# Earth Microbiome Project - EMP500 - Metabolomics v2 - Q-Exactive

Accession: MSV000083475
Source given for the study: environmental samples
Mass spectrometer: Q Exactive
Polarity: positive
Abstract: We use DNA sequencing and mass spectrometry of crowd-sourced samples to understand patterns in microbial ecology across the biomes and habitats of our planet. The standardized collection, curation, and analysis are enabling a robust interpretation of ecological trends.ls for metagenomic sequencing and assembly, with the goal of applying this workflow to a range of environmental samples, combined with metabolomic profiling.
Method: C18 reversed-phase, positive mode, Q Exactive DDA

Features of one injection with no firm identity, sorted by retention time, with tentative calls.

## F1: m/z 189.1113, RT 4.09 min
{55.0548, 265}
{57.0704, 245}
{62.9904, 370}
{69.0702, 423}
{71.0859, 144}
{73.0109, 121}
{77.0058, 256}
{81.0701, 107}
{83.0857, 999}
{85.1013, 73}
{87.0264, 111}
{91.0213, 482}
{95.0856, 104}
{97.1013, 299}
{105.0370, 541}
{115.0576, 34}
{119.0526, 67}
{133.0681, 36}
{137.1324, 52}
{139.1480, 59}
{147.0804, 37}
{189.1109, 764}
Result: Low-mass fragments fit 97.1013 C7H13+, 95.0856 C7H11+, 85.1013 C6H13+, 83.0857 C6H11+, 81.0701 C6H9+, 71.0859 C5H11+, 69.0702 C5H9+, 57.0704 C4H9+.

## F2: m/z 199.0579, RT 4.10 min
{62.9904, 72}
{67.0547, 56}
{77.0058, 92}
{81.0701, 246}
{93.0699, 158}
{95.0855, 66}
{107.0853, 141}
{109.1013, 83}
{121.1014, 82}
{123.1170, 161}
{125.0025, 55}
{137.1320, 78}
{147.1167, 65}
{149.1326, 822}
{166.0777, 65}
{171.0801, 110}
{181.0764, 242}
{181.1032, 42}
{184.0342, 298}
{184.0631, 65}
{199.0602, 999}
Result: Ion formula probably C13H11S+. This ion alone may not settle the call.

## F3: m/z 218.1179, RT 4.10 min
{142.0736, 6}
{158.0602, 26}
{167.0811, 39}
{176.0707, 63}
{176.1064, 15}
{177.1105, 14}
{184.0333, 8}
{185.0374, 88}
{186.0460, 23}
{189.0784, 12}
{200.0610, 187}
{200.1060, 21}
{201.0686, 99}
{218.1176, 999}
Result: The ion is C13H16NO2+. A better scan would help confirm this.

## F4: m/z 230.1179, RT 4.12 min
{54.9649, 5}
{174.0550, 17} C10H8NO2+ (C4H8 lost)
{188.0709, 19} C11H10NO2+ (C3H6 lost)
{189.1134, 6}
{189.1306, 28}
{212.1073, 23} C14H14NO+ (H2O lost)
{215.0948, 8} C13H13NO2+•
{230.1179, 999} C14H16NO2+ (precursor)
Result: The ion is C14H16NO2+.
Ranked candidates for C14H15NO2 [M+H]+: 2,3,3-trimethyl-2,5-dihydrofuro[3,2-c]quinolin-4-one, CC1Oc2c(c(O)nc3ccccc23)C1(C)C 20%; 2,3,3-trimethyl-2,9-dihydrofuro[2,3-b]quinolin-4-one, CC1Oc2nc3ccccc3c(O)c2C1(C)C 6%; 6-butyl-2-oxo-1H-quinoline-3-carbaldehyde, CCCCc1ccc2[nH]c(=O)c(C=O)cc2c1 5%; other 69%

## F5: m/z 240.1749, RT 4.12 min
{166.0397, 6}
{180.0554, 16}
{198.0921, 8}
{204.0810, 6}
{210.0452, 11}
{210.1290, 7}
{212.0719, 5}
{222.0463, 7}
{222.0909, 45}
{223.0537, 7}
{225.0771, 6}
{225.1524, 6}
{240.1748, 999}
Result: Ion formula probably C17H22N+. A better scan would help confirm this.

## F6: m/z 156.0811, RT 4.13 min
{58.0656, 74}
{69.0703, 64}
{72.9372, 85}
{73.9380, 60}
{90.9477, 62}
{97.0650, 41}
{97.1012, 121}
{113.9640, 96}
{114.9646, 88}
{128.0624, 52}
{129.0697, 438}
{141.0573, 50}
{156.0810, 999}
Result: Ion formula probably C11H10N+.

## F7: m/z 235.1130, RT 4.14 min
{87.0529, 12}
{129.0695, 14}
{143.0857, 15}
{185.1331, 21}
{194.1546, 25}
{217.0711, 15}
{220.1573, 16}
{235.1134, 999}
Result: The ion is C12H20NaOS+. This ion alone may not settle the call.

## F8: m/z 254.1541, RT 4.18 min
{78.0235, 8}
{122.0602, 20} C7H8NO+ (C10H12 lost)
{134.0604, 15} C8H8NO+ (C9H12 lost)
{146.0605, 18} C9H8NO+ (C8H12 lost)
{154.0854, 9}
{172.8725, 8}
{184.0160, 8}
{204.1466, 12}
{212.1074, 26} C14H14NO+ (C3H6 lost)
{213.1309, 26}
{225.1136, 11}
{226.1231, 10} C15H16NO+ (C2H4 lost)
{236.1075, 16}
{239.1298, 11} C16H17NO+•
{254.1542, 999} C17H20NO+ (precursor)
Result: Ion formula probably C17H20NO+.

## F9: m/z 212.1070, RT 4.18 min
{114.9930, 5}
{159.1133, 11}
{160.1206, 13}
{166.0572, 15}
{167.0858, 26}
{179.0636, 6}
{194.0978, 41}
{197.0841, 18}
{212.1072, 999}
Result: Ion formula probably C14H14NO+.

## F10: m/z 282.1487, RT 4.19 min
{107.0491, 6} C7H7O+ (C11H13NO lost)
{121.0648, 9} C8H9O+ (C10H11NO lost)
{148.0763, 8} C9H10NO+ (C9H10O lost)
{160.0754, 6} C10H10NO+ (C8H10O lost)
{162.0912, 8} C10H12NO+ (C8H8O lost)
{174.0908, 10} C11H12NO+ (C7H8O lost)
{229.8685, 5}
{237.0908, 6} C16H13O2+ (C2H7N lost)
{264.1034, 18}
{264.1366, 12}
{267.1246, 7}
{282.1491, 999} C18H20NO2+ (precursor)
Result: Ion formula probably C18H20NO2+. A better scan would help confirm this.

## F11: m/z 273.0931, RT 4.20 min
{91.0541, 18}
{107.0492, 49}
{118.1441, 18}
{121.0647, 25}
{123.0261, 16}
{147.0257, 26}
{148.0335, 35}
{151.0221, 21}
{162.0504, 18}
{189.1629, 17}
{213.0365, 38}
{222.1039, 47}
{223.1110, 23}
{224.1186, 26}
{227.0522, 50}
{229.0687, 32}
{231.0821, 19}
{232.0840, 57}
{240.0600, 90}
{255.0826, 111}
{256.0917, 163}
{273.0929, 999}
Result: Losses from the precursor: H2O to 255.0826, C2H2O to 231.0821, C2H6O to 227.0522. Low-mass fragments fit 121.0647 C8H9O+, 107.0492 C7H7O+, 91.0541 C7H7+.

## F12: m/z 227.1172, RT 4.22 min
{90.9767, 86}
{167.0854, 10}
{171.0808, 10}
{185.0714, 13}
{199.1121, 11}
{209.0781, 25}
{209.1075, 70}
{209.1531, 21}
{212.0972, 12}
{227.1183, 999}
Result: Losses from the precursor: H2O to 209.1075, C3H6 to 185.0714.

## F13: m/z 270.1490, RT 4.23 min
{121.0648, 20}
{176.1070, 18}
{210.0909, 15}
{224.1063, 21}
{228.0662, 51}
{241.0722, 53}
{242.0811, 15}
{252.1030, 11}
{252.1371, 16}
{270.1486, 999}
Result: Ion formula probably C17H20NO2+.

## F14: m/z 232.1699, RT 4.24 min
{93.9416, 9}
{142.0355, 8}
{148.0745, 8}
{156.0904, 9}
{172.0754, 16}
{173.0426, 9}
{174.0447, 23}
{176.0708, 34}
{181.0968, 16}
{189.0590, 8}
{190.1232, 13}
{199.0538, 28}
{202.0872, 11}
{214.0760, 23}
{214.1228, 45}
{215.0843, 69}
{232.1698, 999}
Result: Ion formula probably C15H22NO+. This ion alone may not settle the call.

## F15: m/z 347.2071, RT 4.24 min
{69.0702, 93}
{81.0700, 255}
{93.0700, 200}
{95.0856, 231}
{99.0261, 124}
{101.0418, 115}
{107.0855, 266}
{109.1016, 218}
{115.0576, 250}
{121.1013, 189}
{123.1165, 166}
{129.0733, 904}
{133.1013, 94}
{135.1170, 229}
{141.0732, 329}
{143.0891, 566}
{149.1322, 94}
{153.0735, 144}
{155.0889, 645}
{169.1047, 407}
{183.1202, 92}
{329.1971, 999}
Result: Losses from the precursor: H2O to 329.1971. Low-mass fragments fit 149.1322 C11H17+, 135.1170 C10H15+, 133.1013 C10H13+, 123.1165 C9H15+, 121.1013 C9H13+, 109.1016 C8H13+, 107.0855 C8H11+, 95.0856 C7H11+, 93.0700 C7H9+, 81.0700 C6H9+, 69.0702 C5H9+.

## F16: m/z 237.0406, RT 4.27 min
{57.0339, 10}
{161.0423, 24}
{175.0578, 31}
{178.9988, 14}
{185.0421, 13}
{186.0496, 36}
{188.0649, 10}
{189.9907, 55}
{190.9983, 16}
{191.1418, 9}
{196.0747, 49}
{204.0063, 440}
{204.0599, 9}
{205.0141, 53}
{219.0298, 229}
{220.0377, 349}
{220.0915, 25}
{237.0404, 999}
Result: Losses from the precursor: H2O to 219.0298, CH4O to 205.0141. Formula candidates: C12H13OS2+ (score 0.69, explains 80%). The first would be C12H12OS2 as [M+H]+. Under C12H13OS2+: fragments: 219.0298 C12H11S2+, 205.0141 C11H9S2+, 175.0578 C11H11S+, 161.0423 C10H9S+.

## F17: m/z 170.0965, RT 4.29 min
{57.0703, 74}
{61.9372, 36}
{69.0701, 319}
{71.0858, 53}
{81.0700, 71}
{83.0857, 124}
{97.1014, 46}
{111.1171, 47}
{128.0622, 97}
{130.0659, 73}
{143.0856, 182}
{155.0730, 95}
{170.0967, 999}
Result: The ion is C12H12N+.

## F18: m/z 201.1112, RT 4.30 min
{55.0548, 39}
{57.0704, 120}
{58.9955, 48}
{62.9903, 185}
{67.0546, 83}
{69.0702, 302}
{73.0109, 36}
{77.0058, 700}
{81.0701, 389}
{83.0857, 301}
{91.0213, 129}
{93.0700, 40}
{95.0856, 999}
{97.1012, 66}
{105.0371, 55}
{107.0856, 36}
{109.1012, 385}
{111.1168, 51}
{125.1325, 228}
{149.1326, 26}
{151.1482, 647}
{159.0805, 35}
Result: Low-mass fragments fit 125.1325 C9H17+, 111.1168 C8H15+, 109.1012 C8H13+, 97.1012 C7H13+, 95.0856 C7H11+, 83.0857 C6H11+, 81.0701 C6H9+, 69.0702 C5H9+, 67.0546 C5H7+, 57.0704 C4H9+.

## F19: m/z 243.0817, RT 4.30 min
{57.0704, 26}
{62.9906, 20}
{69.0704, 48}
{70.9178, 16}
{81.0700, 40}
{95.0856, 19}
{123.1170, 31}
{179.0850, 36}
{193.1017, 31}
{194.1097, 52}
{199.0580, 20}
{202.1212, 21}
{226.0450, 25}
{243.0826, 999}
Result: The ion is C13H16NaOS+. This ion alone may not settle the call.

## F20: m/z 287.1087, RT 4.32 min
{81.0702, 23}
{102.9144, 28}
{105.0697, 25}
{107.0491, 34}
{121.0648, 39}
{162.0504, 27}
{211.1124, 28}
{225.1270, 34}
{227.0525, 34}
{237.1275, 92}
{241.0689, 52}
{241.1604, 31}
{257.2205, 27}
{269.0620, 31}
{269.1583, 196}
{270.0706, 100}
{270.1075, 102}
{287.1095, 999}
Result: Low-mass fragments fit 121.0648 C8H9O+, 107.0491 C7H7O+, 105.0697 C8H9+, 81.0702 C6H9+.

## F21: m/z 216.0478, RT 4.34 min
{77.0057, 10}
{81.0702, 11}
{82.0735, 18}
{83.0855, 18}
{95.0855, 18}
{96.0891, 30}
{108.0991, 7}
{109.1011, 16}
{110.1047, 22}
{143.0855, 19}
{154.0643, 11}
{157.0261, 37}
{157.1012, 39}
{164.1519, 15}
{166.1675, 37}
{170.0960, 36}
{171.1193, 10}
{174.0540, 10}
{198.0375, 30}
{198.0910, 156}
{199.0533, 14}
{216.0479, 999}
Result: Losses from the precursor: H2O to 198.0375.

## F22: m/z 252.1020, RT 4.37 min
{60.8906, 6}
{174.0551, 21} C10H8NO2+ (C6H6 lost)
{177.0374, 8}
{178.0404, 19}
{179.7935, 7}
{191.0526, 7}
{192.0565, 13} C14H8O+•
{206.0975, 14} C15H12N+ (CH2O2 lost)
{216.9221, 7}
{224.1099, 8}
{234.0914, 82} C16H12NO+ (H2O lost)
{234.1274, 8}
{237.1518, 10}
{252.1023, 999} C16H14NO2+ (precursor)
Result: Ion C16H14NO2+, likely [M+H]+ of C16H13NO2; structure open.
Ranked candidates for C16H13NO2 [M+H]+: 2-acetyl-1-amino-10H-anthracen-9-one, CC(=O)c1ccc2c(c1N)C(=O)c1ccccc1C2 12%; 3-(2-hydroxyphenyl)-4-methyl-1H-quinolin-2-one, Cc1c(-c2ccccc2O)c(=O)[nH]c2ccccc12 5%; 4-hydroxy-7-methyl-3-phenyl-1H-quinolin-2-one, Cc1ccc2c(O)c(-c3ccccc3)c(=O)[nH]c2c1 4%; other 79%
